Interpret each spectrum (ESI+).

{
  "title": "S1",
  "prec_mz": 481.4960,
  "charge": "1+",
  "peakList": [[481.4970, 999, "precursor"], [103.0750, 599, "C5H11O2+"], [97.1008, 489, "C7H13+"], [135.1167, 423, "C10H15+"], [149.1323, 417, "C11H17+"], [139.1116, 410, "C9H15O+"], [125.0959, 352, "C8H13O+"], [95.0851, 349, "C7H11+"], [153.1272, 346, "C10H17O+"], [121.1009, 341, "C9H13+"], [163.1479, 310, "C12H19+"], [109.1008, 281, "C8H13+"], [117.0908, 271, "C6H13O2+"], [215.2006, 232, "C13H27O2+"], [167.1428, 220, "C11H19O+"], [229.2160, 217, "C14H29O2+"], [243.2316, 216, "C15H31O2+"], [111.1166, 216, "C8H15+"]]
}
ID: [M+H]+ of C32H64O2; a weak lead is Methyl hentriacontanoate, CCCCCCCCCCCCCCCCCCCCCCCCCCCCCCC(=O)OC or something close to it. Class: Fatty Acyls. Confidence 0.51. Eluted at 67.5 min.
Structure candidates for C32H64O2 [M+H]+, most likely first: Methyl hentriacontanoate, CCCCCCCCCCCCCCCCCCCCCCCCCCCCCCC(=O)OC: 0.21; ethyl triacontanoate, CCCCCCCCCCCCCCCCCCCCCCCCCCCCCC(=O)OCC: 0.05; hexyl hexacosanoate, CCCCCCCCCCCCCCCCCCCCCCCCCC(=O)OCCCCCC: 0.04; none of these: 0.70

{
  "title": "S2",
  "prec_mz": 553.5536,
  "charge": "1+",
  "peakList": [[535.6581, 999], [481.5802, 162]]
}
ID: Likely inorganic or metal-containing ion. Confidence 0.80. Eluted at 67.5 min.

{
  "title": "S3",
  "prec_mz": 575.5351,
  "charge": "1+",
  "peakList": [[95.0851, 999, "C7H11+"], [121.1008, 726, "C9H13+"], [575.5374, 659, "precursor"], [109.1008, 614, "C8H13+"], [135.1167, 492, "C10H15+"], [97.1007, 437, "C7H13+"], [149.1322, 319, "C11H17+"], [123.1163, 296, "C9H15+"], [107.0852, 288, "C8H11+"], [93.0695, 262, "C7H9+"], [111.1163, 210, "C8H15+"], [137.1323, 200, "C10H17+"], [163.1478, 99, "C12H19+"], [237.2217, 90, "C16H29O+"], [447.0369, 67], [322.2845, 64], [219.2114, 64], [368.8294, 62]]
}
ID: Ion formula probably C36H72NaO3+. Another ion of the same compound would help confirm this. Confidence 0.66. Eluted at 67.5 min.

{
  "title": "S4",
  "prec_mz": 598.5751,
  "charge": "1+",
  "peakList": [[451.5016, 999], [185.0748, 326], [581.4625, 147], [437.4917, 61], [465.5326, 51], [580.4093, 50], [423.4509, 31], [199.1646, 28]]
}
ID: Ion formula probably C37H76NO4+. This scan alone may not settle the call. Some main peaks are unassigned, so the spectrum may be mixed. Eluted at 67.6 min.

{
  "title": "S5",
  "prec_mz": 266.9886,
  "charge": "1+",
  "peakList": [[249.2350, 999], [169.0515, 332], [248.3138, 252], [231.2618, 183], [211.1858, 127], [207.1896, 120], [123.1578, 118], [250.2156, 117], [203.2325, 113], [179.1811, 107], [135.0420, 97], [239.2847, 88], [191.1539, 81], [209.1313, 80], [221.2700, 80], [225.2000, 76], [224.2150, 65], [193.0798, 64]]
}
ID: Likely inorganic or metal-containing ion. This scan alone may not settle the call. Confidence 0.78. Eluted at 67.8 min.

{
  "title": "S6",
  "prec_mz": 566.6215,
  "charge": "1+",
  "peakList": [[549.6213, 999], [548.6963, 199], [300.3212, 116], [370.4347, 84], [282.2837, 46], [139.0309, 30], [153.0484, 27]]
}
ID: Ion formula probably C38H80NO+. This scan alone may not settle the call. Confidence 0.75. Eluted at 67.8 min.

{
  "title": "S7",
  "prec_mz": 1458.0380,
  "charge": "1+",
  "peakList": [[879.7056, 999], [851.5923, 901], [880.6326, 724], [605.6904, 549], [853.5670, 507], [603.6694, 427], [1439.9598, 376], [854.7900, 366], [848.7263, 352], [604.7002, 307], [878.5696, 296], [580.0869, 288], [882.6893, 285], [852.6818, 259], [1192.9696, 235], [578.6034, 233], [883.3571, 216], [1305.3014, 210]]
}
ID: Ion formula probably C81H151O17P2+. Another ion of the same compound would help confirm this. Some main peaks are unassigned, so the spectrum may be mixed. Eluted at 67.8 min.

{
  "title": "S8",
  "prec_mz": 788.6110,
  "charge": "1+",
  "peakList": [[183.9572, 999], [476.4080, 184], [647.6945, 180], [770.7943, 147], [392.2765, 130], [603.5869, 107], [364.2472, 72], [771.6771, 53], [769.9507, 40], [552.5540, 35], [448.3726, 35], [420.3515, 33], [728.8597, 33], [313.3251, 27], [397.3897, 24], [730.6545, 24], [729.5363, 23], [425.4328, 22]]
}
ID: Ion formula probably C44H87NO8P+. This scan alone may not settle the call. Eluted at 67.9 min.

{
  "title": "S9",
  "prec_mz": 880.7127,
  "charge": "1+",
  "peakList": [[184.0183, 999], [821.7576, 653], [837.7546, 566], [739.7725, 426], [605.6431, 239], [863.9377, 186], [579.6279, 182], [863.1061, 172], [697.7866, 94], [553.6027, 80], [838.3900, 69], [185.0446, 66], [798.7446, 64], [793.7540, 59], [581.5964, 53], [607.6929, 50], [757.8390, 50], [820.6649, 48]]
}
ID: Ion formula probably C52H99NO7P+. Some main peaks are unassigned, so the spectrum may be mixed. Eluted at 68.0 min.

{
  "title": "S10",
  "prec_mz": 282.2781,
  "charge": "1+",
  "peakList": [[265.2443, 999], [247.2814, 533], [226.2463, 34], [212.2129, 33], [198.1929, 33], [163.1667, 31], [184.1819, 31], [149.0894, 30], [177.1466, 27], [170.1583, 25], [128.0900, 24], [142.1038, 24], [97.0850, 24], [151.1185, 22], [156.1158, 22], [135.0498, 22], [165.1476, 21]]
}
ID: Ion formula C18H36NO+; adduct and structure open. This scan alone may not settle the call. Some main peaks are unassigned, so the spectrum may be mixed. Eluted at 68.0 min.

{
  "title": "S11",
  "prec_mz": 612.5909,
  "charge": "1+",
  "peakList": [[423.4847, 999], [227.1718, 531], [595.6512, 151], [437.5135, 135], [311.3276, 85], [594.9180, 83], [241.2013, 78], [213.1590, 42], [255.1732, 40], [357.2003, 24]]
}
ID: Ion formula probably C38H78NO4+. Some main peaks are unassigned, so the spectrum may be mixed. Eluted at 68.0 min.

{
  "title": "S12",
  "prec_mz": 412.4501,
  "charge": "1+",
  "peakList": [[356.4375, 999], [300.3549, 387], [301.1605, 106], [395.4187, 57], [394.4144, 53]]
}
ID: Ion formula C27H58NO+; adduct and structure open. This scan alone may not settle the call. Eluted at 68.1 min.

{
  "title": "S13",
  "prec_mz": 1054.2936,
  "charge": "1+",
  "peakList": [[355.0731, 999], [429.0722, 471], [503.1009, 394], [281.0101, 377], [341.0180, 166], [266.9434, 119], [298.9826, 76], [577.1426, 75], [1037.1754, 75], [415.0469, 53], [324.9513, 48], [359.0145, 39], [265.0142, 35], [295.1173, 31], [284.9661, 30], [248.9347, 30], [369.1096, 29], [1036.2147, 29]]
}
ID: Likely siloxane background ion. This scan alone may not settle the call. Confidence 0.93. Eluted at 68.3 min.

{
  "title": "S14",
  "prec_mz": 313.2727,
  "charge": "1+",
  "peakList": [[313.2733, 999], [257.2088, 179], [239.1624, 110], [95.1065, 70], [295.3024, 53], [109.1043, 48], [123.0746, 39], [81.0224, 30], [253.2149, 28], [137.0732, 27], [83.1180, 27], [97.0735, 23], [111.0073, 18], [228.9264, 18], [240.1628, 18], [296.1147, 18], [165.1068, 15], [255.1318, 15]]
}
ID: Ion formula C19H37O3+; adduct and structure open. This scan alone may not settle the call. Eluted at 68.3 min.

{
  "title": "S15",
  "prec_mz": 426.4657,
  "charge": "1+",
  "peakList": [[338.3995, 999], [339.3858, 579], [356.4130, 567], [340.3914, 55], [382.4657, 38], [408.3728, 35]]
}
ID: Ion formula C28H60NO+; adduct and structure open. This scan alone may not settle the call. Eluted at 68.4 min.

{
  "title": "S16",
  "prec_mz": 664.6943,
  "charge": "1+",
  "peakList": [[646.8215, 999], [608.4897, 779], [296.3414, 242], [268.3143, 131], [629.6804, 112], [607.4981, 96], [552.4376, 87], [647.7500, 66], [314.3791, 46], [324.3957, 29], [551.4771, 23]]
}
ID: Ion formula probably C44H90NO2+. This scan alone may not settle the call. Some main peaks are unassigned, so the spectrum may be mixed. Eluted at 68.4 min.

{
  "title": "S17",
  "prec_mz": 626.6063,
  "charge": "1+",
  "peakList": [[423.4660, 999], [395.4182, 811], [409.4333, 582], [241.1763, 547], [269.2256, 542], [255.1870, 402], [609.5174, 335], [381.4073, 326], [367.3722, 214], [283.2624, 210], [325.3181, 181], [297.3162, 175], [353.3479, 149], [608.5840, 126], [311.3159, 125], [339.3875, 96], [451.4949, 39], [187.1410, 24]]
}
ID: Ion formula probably C39H80NO4+. Some main peaks are unassigned, so the spectrum may be mixed. Eluted at 68.5 min.

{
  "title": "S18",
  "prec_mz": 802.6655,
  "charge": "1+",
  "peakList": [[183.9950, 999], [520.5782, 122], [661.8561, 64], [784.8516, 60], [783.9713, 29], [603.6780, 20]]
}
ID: Ion formula probably C46H93NO7P+. Eluted at 68.7 min.

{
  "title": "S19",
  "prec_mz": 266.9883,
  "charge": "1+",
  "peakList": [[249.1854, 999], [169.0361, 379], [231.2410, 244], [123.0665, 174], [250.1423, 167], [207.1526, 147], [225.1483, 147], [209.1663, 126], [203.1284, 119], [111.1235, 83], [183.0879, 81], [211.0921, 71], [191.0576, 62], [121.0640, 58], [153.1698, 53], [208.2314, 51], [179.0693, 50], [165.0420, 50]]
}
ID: Likely inorganic or metal-containing ion. This scan alone may not settle the call. Confidence 0.78. Eluted at 68.8 min.

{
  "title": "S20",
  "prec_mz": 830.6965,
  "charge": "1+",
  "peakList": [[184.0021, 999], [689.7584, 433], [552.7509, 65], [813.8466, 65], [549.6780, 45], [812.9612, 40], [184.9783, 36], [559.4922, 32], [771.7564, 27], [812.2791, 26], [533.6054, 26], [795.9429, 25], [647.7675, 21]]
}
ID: Ion formula probably C48H97NO7P+. Eluted at 68.9 min.

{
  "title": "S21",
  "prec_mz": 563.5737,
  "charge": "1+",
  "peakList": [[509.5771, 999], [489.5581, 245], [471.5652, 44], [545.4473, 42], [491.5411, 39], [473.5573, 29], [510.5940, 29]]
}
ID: Ion formula probably C38H75O2+. This scan alone may not settle the call. Eluted at 68.9 min.

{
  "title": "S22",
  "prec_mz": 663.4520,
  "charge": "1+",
  "peakList": [[495.2645, 999, "C30H40O4P+"], [439.2022, 468, "C26H32O4P+"], [551.3270, 156, "C34H48O4P+"], [383.1401, 99, "C22H24O4P+"]]
}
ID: [M+H]+ of C42H63O4P; probably Tris(2,4-di-tert-butylphenyl)phosphate, CC(C)(C)c1ccc(OP(=O)(Oc2ccc(C(C)(C)C)cc2C(C)(C)C)Oc2ccc(C(C)(C)C)cc2C(C)(C)C)c(C(C)(C)C)c1 or a near isomer. Confidence 0.83. Eluted at 68.9 min.
Structure candidates for C42H63O4P [M+H]+, most likely first: Tris(2,4-di-tert-butylphenyl)phosphate, CC(C)(C)c1ccc(OP(=O)(Oc2ccc(C(C)(C)C)cc2C(C)(C)C)Oc2ccc(C(C)(C)C)cc2C(C)(C)C)c(C(C)(C)C)c1: 0.43; tris(3,5-ditert-butylphenyl) phosphate, CC(C)(C)c1cc(OP(=O)(Oc2cc(C(C)(C)C)cc(C(C)(C)C)c2)Oc2cc(C(C)(C)C)cc(C(C)(C)C)c2)cc(C(C)(C)C)c1: 0.03; none of these: 0.54

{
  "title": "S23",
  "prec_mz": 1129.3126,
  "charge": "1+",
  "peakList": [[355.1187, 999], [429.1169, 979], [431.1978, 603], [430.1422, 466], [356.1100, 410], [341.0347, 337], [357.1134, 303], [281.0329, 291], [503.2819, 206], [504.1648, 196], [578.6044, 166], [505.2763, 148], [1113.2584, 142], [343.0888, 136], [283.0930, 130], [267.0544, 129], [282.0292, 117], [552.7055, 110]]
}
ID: Likely siloxane background ion. This scan alone may not settle the call. Confidence 0.93. Eluted at 69.0 min.

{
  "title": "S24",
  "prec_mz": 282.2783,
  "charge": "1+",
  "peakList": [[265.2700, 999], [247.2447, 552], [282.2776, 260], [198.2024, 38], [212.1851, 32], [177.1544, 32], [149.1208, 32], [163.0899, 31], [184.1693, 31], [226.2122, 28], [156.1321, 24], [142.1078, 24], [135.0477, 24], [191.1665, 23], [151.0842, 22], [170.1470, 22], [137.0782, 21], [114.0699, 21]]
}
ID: Ion formula C18H36NO+; adduct and structure open. This scan alone may not settle the call. Some main peaks are unassigned, so the spectrum may be mixed. Eluted at 69.1 min.

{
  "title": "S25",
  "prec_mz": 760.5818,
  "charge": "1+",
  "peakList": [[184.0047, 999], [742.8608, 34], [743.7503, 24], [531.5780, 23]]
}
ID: Ion formula probably C42H83NO8P+. This scan alone may not settle the call. Eluted at 69.1 min.

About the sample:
Species: Homo sapiens
Instrument: LTQ Orbitrap Velos
Method: lipidomics, positive mode
Time: 3 hours
Treatment: MERS-CoV delta16 mutant infection
Material: Calu-3 2B4 cells
Study: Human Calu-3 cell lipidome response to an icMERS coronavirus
